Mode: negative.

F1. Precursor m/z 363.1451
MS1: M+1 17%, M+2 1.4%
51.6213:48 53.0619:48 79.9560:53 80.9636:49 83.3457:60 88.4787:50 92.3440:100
Best ion formula, uncertain: C19H23O7-. This scan alone may not settle the call. Much of the strong signal is not assigned to this ion. Eluted at 225 s. CE 60.

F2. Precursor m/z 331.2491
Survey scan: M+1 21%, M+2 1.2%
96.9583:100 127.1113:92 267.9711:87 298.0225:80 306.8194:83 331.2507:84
Best ion formula, uncertain: C18H35O5-. This scan alone may not settle the call. Much of the strong signal is not assigned to this ion. Eluted at 243 s. CE 60.

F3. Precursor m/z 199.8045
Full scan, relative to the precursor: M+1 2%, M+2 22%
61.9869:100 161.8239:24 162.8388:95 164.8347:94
Likely inorganic or metal-containing ion. Confidence 0.80. Eluted at 240 s. CE 60.

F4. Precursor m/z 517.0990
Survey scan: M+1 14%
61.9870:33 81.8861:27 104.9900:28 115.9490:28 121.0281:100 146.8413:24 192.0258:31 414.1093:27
Best ion formula, uncertain: C24H21O13-. This scan alone may not settle the call. Much of the strong signal is not assigned to this ion. Eluted at 244 s. CE 60.

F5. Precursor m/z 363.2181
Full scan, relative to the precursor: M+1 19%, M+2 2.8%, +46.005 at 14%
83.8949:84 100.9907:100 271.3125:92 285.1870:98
Best ion formula, uncertain: C21H31O5-. Much of the strong signal is not assigned to this ion. Eluted at 232 s. CE 60.

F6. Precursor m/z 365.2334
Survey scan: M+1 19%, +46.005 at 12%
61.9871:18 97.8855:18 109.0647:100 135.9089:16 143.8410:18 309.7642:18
Best ion formula, uncertain: C21H33O5-. Eluted at 231 s. CE 60.

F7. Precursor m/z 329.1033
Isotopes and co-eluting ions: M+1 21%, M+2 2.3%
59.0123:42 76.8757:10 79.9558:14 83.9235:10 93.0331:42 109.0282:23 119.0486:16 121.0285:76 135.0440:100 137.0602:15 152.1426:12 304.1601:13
Best ion formula, uncertain: C18H17O6-. Eluted at 231 s. CE 60.

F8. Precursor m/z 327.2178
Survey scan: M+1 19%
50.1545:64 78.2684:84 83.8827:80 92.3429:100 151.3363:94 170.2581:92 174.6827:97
Best ion formula, uncertain: C18H31O5-. This ion alone may not settle the call. Much of the strong signal is not assigned to this ion. Eluted at 240 s. CE 60.

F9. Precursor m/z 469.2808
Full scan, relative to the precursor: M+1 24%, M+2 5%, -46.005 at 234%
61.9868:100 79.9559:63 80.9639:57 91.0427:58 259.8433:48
Best ion formula, uncertain: C25H41O8-. Much of the strong signal is not assigned to this ion. Eluted at 234 s. CE 60.

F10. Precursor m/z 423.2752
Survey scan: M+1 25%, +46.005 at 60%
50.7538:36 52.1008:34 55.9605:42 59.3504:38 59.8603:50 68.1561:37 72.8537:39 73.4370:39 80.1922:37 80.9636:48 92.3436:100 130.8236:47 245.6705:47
Best ion formula, uncertain: C24H39O6-. Much of the strong signal is not assigned to this ion. Eluted at 240 s. CE 60.

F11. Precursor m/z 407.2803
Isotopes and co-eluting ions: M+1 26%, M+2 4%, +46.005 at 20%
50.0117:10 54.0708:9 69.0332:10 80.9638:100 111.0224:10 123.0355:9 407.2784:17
Best ion formula, uncertain: C24H39O5-. Much of the strong signal is not assigned to this ion. Eluted at 242 s. CE 60.

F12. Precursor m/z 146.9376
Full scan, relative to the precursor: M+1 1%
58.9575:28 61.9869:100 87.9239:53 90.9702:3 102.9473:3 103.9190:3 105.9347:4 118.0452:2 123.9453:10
Likely inorganic or metal-containing ion. Confidence 0.80. Eluted at 245 s. CE 60.

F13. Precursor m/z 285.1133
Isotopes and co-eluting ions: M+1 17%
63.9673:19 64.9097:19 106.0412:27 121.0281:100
C17H17O4-; most likely C17H18O4 as [M-H]-. No structure assigned. Eluted at 236 s. CE 60.

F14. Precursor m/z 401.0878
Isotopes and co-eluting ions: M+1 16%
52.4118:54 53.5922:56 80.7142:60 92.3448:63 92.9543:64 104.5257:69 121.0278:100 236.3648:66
Best ion formula, uncertain: C20H17O9-. This scan alone may not settle the call. Much of the strong signal is not assigned to this ion. Eluted at 244 s. CE 60.

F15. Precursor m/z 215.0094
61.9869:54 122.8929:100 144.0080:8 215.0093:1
Likely inorganic or metal-containing ion. Confidence 0.80. The spectrum may be mixed. Eluted at 245 s. CE 60.

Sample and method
Source: Rattus norvegicus
MS platform: Thermo Q Exactive Orbitrap
Sample metadata: treatment: normal saline (CCl4 model control); material: feces; time: 2 weeks; health: CCl4-induced liver fibrosis; sample source: normal saline; concentration: 0.90%
Project: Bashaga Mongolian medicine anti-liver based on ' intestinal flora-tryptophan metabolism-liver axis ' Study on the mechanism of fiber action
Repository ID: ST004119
